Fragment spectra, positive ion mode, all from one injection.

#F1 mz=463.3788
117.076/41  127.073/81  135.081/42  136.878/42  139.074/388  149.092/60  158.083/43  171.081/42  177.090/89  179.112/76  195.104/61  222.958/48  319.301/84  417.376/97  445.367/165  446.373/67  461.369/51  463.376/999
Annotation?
Best ion formula, uncertain: C29H51O4+. Retention 8.5 min.

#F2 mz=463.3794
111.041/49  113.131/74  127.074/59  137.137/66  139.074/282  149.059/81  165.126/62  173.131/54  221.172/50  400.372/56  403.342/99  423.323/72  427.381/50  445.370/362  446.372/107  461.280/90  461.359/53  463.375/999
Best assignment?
Best ion formula, uncertain: C29H51O4+. A better scan would help confirm this. Retention 8.5 min.

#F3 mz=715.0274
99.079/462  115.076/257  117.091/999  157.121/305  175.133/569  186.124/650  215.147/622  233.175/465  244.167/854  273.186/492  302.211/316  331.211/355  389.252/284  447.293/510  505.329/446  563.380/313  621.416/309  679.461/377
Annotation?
Fragments with one fitting formula: 115.076 C6H11O2+. Retention 8.2 min.

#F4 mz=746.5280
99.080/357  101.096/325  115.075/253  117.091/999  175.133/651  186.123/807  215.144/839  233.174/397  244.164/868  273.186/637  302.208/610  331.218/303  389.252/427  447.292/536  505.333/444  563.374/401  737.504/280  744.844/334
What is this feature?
No confident match or formula. Retention 8.4 min.

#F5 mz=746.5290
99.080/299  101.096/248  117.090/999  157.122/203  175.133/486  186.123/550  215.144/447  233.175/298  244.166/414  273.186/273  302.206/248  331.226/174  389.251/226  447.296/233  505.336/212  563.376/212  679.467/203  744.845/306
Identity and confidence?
Fragments with one fitting formula: 101.096 C6H13O+. Retention 8.4 min.

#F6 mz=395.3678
81.070/89[C6H9+]  85.101/36[C6H13+]  95.085/32[C7H11+]  97.102/27[C7H13+]  109.100/45  111.117/34[C8H15+]  121.101/26[C9H13+]  131.085/56[C10H11+]  133.101/90[C10H13+]  145.101/170[C11H13+]  147.116/71[C11H15+]  157.101/39[C12H13+]  159.117/150[C12H15+]  173.134/40  199.149/30  213.163/34[C16H21+]  241.195/37[C18H25+]  395.367/999[C29H47+ precursor]
Best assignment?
Best ion formula, uncertain: C29H47+. Likely class: Steroids and steroid derivatives. Retention 8.3 min.
Chance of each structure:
- Ikshusterol, CCC(CCC(C)C1CCC2C3C(O)C=C4CC(O)CCC4(C)C3CCC12C)C(C)C as [M+H-2H2O]+, p=0.19
- Stigmast-4-ene-3,6-diol, CCC(CCC(C)C1CCC2C3CC(O)C4=CC(O)CCC4(C)C3CCC12C)C(C)C as [M+H-2H2O]+, p=0.04
- CCC(CCC(C)C1CCC2C3C=CC4=CC=CCC4(C)C3CCC12C)C(C)C as [M+H]+, p=0.04
- none of these, p=0.73

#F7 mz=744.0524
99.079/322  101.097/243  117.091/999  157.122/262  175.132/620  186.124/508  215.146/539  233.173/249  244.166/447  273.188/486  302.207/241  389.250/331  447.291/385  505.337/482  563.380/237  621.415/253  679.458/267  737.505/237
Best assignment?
Fragments with one fitting formula: 117.091 C6H13O2+, 101.097 C6H13O+. Retention 8.4 min.

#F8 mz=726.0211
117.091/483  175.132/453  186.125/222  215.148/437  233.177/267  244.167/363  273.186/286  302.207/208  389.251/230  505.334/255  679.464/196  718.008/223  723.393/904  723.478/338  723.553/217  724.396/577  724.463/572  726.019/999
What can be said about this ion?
Fragments with one fitting formula: 117.091 C6H13O2+. Retention 8.2 min.

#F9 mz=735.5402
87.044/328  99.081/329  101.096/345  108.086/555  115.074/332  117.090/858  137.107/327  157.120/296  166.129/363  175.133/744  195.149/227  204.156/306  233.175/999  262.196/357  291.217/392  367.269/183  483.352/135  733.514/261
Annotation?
Fragments with one fitting formula: 137.107 C8H13N2+, 101.096 C6H13O+, 99.081 C6H11O+, 87.044 C4H7O2+. Retention 8.4 min.

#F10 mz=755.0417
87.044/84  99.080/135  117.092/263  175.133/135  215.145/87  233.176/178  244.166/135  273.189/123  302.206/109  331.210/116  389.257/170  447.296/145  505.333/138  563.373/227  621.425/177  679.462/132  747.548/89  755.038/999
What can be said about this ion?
Fragments with one fitting formula: 117.092 C6H13O2+, 87.044 C4H7O2+. Retention 8.4 min.

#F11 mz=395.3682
81.070/92[C6H9+]  85.102/31[C6H13+]  95.086/24[C7H11+]  107.085/23[C8H11+]  109.101/24[C8H13+]  111.117/25[C8H15+]  119.086/27[C9H11+]  131.086/28[C10H11+]  133.100/84[C10H13+]  145.101/127[C11H13+]  147.117/41[C11H15+]  157.101/32[C12H13+]  159.117/121[C12H15+]  173.131/39[C13H17+]  241.195/32[C18H25+]  255.210/35[C19H27+]  275.275/28[C20H35+]  395.368/999[C29H47+ precursor]
What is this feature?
Best ion formula, uncertain: C29H47+. Likely class: Steroids and steroid derivatives. Retention 8.4 min.
Chance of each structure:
- Ikshusterol, CCC(CCC(C)C1CCC2C3C(O)C=C4CC(O)CCC4(C)C3CCC12C)C(C)C as [M+H-2H2O]+, p=0.19
- Stigmast-4-ene-3,6-diol, CCC(CCC(C)C1CCC2C3CC(O)C4=CC(O)CCC4(C)C3CCC12C)C(C)C as [M+H-2H2O]+, p=0.04
- CCC(CCC(C)C1CCC2C3C=CC4=CC=CCC4(C)C3CCC12C)C(C)C as [M+H]+, p=0.04
- none of these, p=0.73

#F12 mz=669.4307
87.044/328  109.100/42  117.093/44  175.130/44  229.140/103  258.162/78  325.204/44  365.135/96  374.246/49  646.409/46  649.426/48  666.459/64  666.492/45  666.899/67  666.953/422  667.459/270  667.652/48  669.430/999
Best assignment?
Precursor loses HF to 649.426. Fragments with one fitting formula: 87.044 C4H7O2+. Retention 8.3 min.

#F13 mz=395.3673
81.070/77[C6H9+]  85.101/30[C6H13+]  95.085/31[C7H11+]  107.085/27[C8H11+]  109.101/35[C8H13+]  111.116/30[C8H15+]  131.086/36[C10H11+]  133.100/81[C10H13+]  145.100/154[C11H13+]  147.117/68[C11H15+]  157.101/35[C12H13+]  159.116/119[C12H15+]  161.132/25[C12H17+]  173.132/35[C13H17+]  213.164/26[C16H21+]  241.194/27[C18H25+]  255.212/28  395.367/999[C29H47+ precursor]
Annotation?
Best ion formula, uncertain: C29H47+. Likely class: Steroids and steroid derivatives. Retention 8.3 min.
Chance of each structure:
- Ikshusterol, CCC(CCC(C)C1CCC2C3C(O)C=C4CC(O)CCC4(C)C3CCC12C)C(C)C as [M+H-2H2O]+, p=0.19
- Stigmast-4-ene-3,6-diol, CCC(CCC(C)C1CCC2C3CC(O)C4=CC(O)CCC4(C)C3CCC12C)C(C)C as [M+H-2H2O]+, p=0.04
- CCC(CCC(C)C1CCC2C3C=CC4=CC=CCC4(C)C3CCC12C)C(C)C as [M+H]+, p=0.04
- none of these, p=0.73

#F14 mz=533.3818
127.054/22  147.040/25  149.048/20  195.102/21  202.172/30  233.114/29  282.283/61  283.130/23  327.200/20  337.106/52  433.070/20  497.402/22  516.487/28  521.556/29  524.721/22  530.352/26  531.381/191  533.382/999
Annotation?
Fragments with one fitting formula: 127.054 C10H7+. Retention 8.5 min.

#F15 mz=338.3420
83.085/57[C6H11+]  85.103/41  97.102/62[C7H13+]  100.075/31[C5H10NO+]  109.100/54[C8H13+]  111.115/33  114.091/57[C6H12NO+]  121.101/32[C9H13+]  123.119/33  135.116/36[C10H15+]  149.134/54  156.138/29[C9H18NO+]  198.186/29  254.248/30[C16H32NO+ (C6H12 lost)]  303.308/59  321.316/200[C22H41O+ (NH3 lost)]  322.316/37  338.342/999[C22H44NO+ precursor]
Annotation?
Likely the lipid FA 22:1 amide (C22H43NO, [M+H]+). Retention 8.3 min.

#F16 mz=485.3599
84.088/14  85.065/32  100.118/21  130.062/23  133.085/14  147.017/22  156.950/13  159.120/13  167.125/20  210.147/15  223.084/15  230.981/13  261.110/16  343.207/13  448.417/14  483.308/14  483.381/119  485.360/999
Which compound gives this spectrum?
Best ion formula, uncertain: C29H50NaO4+. Another ion of the same compound would help confirm this. Retention 8.4 min.

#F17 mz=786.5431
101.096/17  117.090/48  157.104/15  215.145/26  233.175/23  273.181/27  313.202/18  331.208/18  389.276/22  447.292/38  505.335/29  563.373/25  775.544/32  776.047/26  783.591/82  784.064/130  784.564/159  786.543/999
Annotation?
Best ion formula, uncertain: C46H77NO7P+. A better scan would help confirm this. Retention 8.5 min.

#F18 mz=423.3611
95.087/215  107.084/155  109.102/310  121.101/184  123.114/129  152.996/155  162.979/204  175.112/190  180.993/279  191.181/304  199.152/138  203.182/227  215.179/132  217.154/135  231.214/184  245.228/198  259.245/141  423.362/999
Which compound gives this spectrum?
Best ion formula, uncertain: C30H47O+. Some main peaks are unassigned, so the spectrum may be mixed. Retention 8.3 min.

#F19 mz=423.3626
95.085/114[C7H11+]  107.086/104[C8H11+]  109.100/171[C8H13+]  121.101/256[C9H13+]  133.100/111  135.115/79  147.118/95  149.133/78[C11H17+]  175.149/87  201.163/91[C15H21+]  205.160/92  205.197/86  217.196/142[C16H25+]  219.174/273[C15H23O+]  327.268/468[C23H35O+ (C7H12 lost)]  328.270/140  339.268/201[C24H35O+ (C6H12 lost)]  423.363/999[C30H47O+ precursor]
Best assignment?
Ion C30H47O+, likely [M+H]+ of C30H46O; structure open. Retention 8.3 min.

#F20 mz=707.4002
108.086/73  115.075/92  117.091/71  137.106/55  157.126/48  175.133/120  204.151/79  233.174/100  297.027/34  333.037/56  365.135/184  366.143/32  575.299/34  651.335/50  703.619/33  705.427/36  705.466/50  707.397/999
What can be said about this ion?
Precursor loses C4H8 to 651.335. Fragments with one fitting formula: 137.106 C8H13N2+, 115.075 C6H11O2+. Retention 8.3 min.

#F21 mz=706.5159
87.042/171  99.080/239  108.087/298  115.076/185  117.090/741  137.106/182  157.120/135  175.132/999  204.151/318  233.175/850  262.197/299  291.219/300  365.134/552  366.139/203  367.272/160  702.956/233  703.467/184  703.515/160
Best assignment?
Fragments with one fitting formula: 137.106 C8H13N2+, 115.076 C6H11O2+. Retention 8.2 min.

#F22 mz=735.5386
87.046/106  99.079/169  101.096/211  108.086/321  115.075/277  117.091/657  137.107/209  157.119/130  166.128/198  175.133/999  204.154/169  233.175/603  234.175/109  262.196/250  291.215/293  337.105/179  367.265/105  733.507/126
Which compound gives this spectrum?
Fragments with one fitting formula: 137.107 C8H13N2+, 117.091 C6H13O2+, 101.096 C6H13O+. Retention 8.4 min.

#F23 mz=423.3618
95.085/137[C7H11+]  107.087/99  119.084/152  121.100/179  137.133/101[C10H17+]  149.131/78  161.132/75[C12H17+]  163.113/78  175.147/110[C13H19+]  177.130/82  189.165/77  205.195/102[C15H25+]  217.196/97  219.175/225[C15H23O+]  327.268/489[C23H35O+ (C7H12 lost)]  328.274/83  339.268/279[C24H35O+ (C6H12 lost)]  423.361/999[C30H47O+ precursor]
Best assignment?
Ion C30H47O+, likely [M+H]+ of C30H46O; structure open. Retention 8.3 min.

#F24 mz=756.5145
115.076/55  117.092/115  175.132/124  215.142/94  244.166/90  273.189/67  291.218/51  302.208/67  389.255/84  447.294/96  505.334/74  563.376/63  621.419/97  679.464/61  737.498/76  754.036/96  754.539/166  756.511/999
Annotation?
Best ion formula, uncertain: C41H75NO9P+. A better scan would help confirm this. Retention 8.5 min.

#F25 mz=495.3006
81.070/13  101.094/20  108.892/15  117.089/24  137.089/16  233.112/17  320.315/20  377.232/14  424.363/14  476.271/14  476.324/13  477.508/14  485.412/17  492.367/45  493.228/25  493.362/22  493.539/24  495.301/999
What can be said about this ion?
Ion formula C29H45NaO3P+; adduct and structure open. Another ion of the same compound would help confirm this. Retention 8.3 min.

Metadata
Organism or sample type: Homo sapiens
MS platform: maXis
Preparation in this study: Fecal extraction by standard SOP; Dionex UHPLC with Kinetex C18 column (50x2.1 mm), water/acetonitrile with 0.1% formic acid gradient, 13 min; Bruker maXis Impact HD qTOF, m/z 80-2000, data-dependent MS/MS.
Material: feces
Data set: Danone fermentation study
Tags: fecal, fermentation, fermented foods
